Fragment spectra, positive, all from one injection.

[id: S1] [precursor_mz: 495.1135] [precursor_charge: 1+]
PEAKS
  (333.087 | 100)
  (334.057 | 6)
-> Ion formula C22H23O13+; adduct and structure open. A better scan would help confirm this. Much of the strong signal is not assigned to this ion. It comes off at 2175 s. Energy setting: 35.

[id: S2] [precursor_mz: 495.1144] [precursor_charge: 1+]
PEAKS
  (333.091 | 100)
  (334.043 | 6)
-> Ion formula C22H23O13+; adduct and structure open. A better scan would help confirm this. Much of the strong signal is not assigned to this ion. It comes off at 2176 s. Energy setting: 35.

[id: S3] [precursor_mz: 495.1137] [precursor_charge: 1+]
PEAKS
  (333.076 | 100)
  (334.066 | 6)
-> Likely formula C22H22O13 ([M+H]+, ion C22H23O13+). A better scan would help confirm this. It comes off at 2177 s. Energy setting: 35.
Annotated peaks: 333.076: C20H13O5+

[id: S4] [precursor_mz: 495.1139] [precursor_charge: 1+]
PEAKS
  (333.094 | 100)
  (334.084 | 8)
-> Likely formula C22H22O13 ([M+H]+, ion C22H23O13+). Class: Flavonoids. A better scan would help confirm this. It comes off at 2178 s. Energy setting: 35.
Annotated peaks: 333.094: C17H17O7+

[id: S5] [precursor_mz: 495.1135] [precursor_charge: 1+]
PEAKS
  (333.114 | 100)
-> Likely formula C22H22O13 ([M+H]+, ion C22H23O13+). Class: Flavonoids. A better scan would help confirm this. It comes off at 2178 s. Energy setting: 35.

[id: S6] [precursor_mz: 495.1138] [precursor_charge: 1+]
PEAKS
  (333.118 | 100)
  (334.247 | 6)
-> Ion formula C22H23O13+; adduct and structure open. A better scan would help confirm this. It comes off at 2179 s. Energy setting: 35.

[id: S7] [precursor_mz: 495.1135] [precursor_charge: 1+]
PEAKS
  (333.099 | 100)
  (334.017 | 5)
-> Likely formula C22H22O13 ([M+H]+, ion C22H23O13+). Class: Flavonoids. A better scan would help confirm this. It comes off at 2180 s. Energy setting: 35.
Annotated peaks: 333.099: C17H17O7+

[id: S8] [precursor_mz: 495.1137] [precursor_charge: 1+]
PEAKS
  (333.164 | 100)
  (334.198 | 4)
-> Ion formula C22H23O13+; adduct and structure open. A better scan would help confirm this. Much of the strong signal is not assigned to this ion. It comes off at 2181 s. Energy setting: 35.

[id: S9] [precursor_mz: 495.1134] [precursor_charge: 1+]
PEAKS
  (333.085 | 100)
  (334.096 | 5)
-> Likely formula C22H22O13 ([M+H]+, ion C22H23O13+). Class: Flavonoids. A better scan would help confirm this. It comes off at 2182 s. Energy setting: 35.
Annotated peaks: 333.085: C13H17O10+

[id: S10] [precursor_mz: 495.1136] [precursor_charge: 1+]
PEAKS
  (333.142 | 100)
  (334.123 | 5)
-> Ion formula C22H23O13+; adduct and structure open. A better scan would help confirm this. Much of the strong signal is not assigned to this ion. It comes off at 2182 s. Energy setting: 35.

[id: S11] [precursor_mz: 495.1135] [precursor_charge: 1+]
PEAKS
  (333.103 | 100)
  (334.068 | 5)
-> Ion formula C22H23O13+; adduct and structure open. A better scan would help confirm this. It comes off at 2183 s. Energy setting: 35.

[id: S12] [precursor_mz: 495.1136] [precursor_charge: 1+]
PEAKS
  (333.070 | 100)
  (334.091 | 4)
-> Ion formula C22H23O13+; adduct and structure open. A better scan would help confirm this. Much of the strong signal is not assigned to this ion. It comes off at 2184 s. Energy setting: 35.

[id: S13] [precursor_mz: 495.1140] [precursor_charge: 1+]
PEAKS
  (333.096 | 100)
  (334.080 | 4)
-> Likely formula C22H22O13 ([M+H]+, ion C22H23O13+). Class: Flavonoids. A better scan would help confirm this. It comes off at 2185 s. Energy setting: 35.
Annotated peaks: 333.096: C17H17O7+

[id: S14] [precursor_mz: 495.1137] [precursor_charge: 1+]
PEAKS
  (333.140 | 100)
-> Ion formula C22H23O13+; adduct and structure open. A better scan would help confirm this. Much of the strong signal is not assigned to this ion. It comes off at 2186 s. Energy setting: 35.

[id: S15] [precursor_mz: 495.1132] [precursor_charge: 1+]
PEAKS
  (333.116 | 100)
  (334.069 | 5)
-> Ion formula C22H23O13+; adduct and structure open. A better scan would help confirm this. It comes off at 2187 s. Energy setting: 35.

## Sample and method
Listed for the study as a whole: Lotus japonicus, blank sample
Acquired on: LTQ-FT (Thermo Fisher Scientific)
Sample metadata: organism: Lotus japonicus; ecotype: MG-20; tissue: flower
Title: Lotus japonicus flower metabolite analysis
Repository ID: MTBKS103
